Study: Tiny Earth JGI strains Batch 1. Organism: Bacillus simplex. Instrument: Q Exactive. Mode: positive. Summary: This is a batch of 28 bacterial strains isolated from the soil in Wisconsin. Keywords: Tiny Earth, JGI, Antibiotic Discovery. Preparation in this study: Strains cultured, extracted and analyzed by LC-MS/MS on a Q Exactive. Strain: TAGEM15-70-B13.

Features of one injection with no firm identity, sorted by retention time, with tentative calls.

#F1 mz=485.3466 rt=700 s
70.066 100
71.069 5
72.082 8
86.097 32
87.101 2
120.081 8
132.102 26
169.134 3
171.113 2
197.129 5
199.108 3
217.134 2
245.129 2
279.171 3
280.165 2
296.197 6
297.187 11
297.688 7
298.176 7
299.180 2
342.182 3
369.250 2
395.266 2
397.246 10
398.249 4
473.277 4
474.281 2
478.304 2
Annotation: Fragments with one fitting formula: 132.102 C6H14NO2+, 120.081 C8H10N+, 86.097 C5H12N+. No confident formula. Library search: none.

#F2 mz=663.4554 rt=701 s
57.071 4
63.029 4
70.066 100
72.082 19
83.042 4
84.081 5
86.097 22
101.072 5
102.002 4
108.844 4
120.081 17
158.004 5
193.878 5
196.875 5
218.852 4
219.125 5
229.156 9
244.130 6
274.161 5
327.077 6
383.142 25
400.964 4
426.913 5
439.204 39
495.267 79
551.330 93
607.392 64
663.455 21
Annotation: Precursor loses C4H8 to 607.392. Fragments with one fitting formula: 120.081 C8H10N+, 86.097 C5H12N+. No confident formula. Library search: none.

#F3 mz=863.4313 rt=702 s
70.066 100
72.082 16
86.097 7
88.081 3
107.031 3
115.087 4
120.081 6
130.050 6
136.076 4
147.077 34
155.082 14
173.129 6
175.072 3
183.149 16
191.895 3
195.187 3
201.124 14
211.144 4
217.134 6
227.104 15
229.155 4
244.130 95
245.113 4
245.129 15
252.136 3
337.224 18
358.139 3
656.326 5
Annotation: Fragments with one fitting formula: 173.129 C8H17N2O2+, 155.082 C7H11N2O2+, 147.077 C5H11N2O3+, 130.050 C5H8NO3+, 120.081 C8H10N+, 86.097 C5H12N+, 72.082 C4H10N+. No confident formula. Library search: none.

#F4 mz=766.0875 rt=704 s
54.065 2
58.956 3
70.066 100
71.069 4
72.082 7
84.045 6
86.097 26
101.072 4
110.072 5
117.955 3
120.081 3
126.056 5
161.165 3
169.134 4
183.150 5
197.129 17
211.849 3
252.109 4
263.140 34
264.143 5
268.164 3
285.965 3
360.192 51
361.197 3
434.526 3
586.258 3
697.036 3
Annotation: Fragments with one fitting formula: 110.072 C5H8N3+, 86.097 C5H12N+, 84.045 C4H6NO+. No confident formula. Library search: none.

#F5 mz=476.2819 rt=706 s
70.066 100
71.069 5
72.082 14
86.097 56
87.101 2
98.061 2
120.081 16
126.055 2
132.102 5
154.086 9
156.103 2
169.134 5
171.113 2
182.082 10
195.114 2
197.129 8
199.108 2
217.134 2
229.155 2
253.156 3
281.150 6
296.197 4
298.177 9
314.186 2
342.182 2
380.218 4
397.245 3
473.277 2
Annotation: Fragments with one fitting formula: 169.134 C9H17N2O+, 154.086 C8H12NO2+, 120.081 C8H10N+, 86.097 C5H12N+. No confident formula. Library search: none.

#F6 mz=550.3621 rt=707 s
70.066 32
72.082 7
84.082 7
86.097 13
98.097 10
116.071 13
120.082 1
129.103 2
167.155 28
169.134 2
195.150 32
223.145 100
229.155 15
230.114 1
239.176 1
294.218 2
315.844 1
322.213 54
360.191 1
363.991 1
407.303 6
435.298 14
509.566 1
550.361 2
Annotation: Tentative composition C28H48N5O6+.
Assigned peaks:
  550.361 = precursor
  435.298 = C23H39N4O4+
  407.303 = C22H39N4O3+
  322.213 = C17H28N3O3+
  229.155 = C11H21N2O3+
  223.145 = C12H19N2O2+
  195.150 = C11H19N2O+
  167.155 = C10H19N2+
  116.071 = C5H10NO2+
  98.097 = C6H12N+
  86.097 = C5H12N+
  84.082 = C5H10N+
  72.082 = C4H10N+
  70.066 = C4H8N+

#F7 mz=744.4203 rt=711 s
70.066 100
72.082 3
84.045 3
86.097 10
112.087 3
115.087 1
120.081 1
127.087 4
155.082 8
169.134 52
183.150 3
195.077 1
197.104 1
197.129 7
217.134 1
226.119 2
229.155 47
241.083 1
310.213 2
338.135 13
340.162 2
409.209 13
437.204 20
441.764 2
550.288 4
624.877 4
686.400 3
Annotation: Tentative composition C38H58N5O10+.
Assigned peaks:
  437.204 = C20H29N4O7+
  338.135 = C15H20N3O6+
  229.155 = C11H21N2O3+
  197.129 = C10H17N2O2+
  169.134 = C9H17N2O+
  155.082 = C7H11N2O2+
  86.097 = C5H12N+
  70.066 = C4H8N+

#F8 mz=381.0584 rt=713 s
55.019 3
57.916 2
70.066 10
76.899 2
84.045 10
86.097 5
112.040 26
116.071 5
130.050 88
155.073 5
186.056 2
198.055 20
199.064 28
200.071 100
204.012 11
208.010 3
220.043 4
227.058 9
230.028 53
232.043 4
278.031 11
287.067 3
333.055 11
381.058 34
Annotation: Precursor loses CH4S to 333.055. Candidate ion formulas, none certain: C16H17N2O5S2+ (90% of fragment height). The first would be C16H16N2O5S2 as [M+H]+. Assuming C16H17N2O5S2+: peaks explained: 333.055 C15H13N2O5S+, 278.031 C13H12NO2S2+, 230.028 C12H8NO2S+, 220.043 C11H10NO2S+, 204.012 C10H6NO2S+, 200.071 C12H10NO2+, 198.055 C12H8NO2+, 130.050 C5H8NO3+, 116.071 C5H10NO2+, 112.040 C5H6NO2+, 84.045 C4H6NO+, 70.066 C4H8N+. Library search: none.

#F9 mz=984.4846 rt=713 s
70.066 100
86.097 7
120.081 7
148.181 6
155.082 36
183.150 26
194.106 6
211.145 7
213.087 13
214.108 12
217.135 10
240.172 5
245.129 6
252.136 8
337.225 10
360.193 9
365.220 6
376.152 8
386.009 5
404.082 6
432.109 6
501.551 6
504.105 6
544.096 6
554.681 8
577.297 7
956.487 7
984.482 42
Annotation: Tentative composition C50H66N9O12+. This ion alone may not settle the call.
Assigned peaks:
  984.482 = precursor
  376.152 = C18H22N3O6+
  337.225 = C17H29N4O3+
  252.136 = C12H18N3O3+
  245.129 = C14H17N2O2+
  240.172 = C12H22N3O2+
  217.135 = C13H17N2O+
  214.108 = C10H16NO4+
  213.087 = C9H13N2O4+
  211.145 = C11H19N2O2+
  183.150 = C10H19N2O+
  155.082 = C7H11N2O2+
  120.081 = C8H10N+
  86.097 = C5H12N+
  70.066 = C4H8N+

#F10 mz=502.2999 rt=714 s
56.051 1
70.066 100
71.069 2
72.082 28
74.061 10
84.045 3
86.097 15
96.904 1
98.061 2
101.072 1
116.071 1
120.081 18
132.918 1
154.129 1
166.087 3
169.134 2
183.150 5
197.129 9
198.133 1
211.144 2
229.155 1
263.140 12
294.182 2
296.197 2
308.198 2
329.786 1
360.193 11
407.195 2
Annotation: Fragments with one fitting formula: 120.081 C8H10N+, 86.097 C5H12N+. No confident formula. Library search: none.

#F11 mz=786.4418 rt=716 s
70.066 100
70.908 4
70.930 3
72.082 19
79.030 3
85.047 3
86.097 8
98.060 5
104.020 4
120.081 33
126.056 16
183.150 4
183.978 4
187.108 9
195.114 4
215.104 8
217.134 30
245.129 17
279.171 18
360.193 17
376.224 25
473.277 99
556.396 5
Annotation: Fragments with one fitting formula: 126.056 C6H8NO2+, 120.081 C8H10N+, 98.060 C5H8NO+, 86.097 C5H12N+, 72.082 C4H10N+. No confident formula. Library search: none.

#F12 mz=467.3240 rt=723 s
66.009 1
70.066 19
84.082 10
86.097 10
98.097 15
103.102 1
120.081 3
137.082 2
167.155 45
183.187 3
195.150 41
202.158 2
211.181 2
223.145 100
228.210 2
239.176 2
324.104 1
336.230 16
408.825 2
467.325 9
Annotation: Candidate ion formulas, none certain: C24H43N4O5+ (81% of fragment height). The first would be C24H42N4O5 as [M+H]+. Assuming C24H43N4O5+: peaks explained: 336.230 C18H30N3O3+, 223.145 C12H19N2O2+, 195.150 C11H19N2O+, 167.155 C10H19N2+, 98.097 C6H12N+, 86.097 C5H12N+, 84.082 C5H10N+, 70.066 C4H8N+. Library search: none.

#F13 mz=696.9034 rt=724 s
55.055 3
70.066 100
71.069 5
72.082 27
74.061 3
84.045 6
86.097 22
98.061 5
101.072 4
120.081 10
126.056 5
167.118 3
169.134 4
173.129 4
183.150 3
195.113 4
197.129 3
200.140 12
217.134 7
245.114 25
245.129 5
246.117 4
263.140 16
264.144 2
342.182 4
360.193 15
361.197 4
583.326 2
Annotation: Fragments with one fitting formula: 126.056 C6H8NO2+, 120.081 C8H10N+, 98.061 C5H8NO+, 86.097 C5H12N+, 84.045 C4H6NO+. No confident formula. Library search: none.

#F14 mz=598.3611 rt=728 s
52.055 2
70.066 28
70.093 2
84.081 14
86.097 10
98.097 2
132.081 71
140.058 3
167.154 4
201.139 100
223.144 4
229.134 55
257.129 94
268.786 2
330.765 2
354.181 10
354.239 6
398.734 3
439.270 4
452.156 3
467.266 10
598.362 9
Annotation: C32H48N5O6+; most likely C32H47N5O6 as [M+H]+. No structure assigned.
Assigned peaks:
  598.362 = precursor
  467.266 = C26H35N4O4+
  257.129 = C15H17N2O2+
  229.134 = C14H17N2O+
  201.139 = C13H17N2+
  132.081 = C9H10N+
  86.097 = C5H12N+
  84.081 = C5H10N+
  70.066 = C4H8N+

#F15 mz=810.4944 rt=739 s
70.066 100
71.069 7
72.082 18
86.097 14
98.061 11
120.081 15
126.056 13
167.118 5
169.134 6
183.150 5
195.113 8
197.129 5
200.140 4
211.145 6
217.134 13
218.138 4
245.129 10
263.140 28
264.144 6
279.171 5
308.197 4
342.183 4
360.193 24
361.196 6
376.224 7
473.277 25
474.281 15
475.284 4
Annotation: Fragments with one fitting formula: 169.134 C9H17N2O+, 167.118 C9H15N2O+, 126.056 C6H8NO2+, 120.081 C8H10N+, 98.061 C5H8NO+, 86.097 C5H12N+. No confident formula. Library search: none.
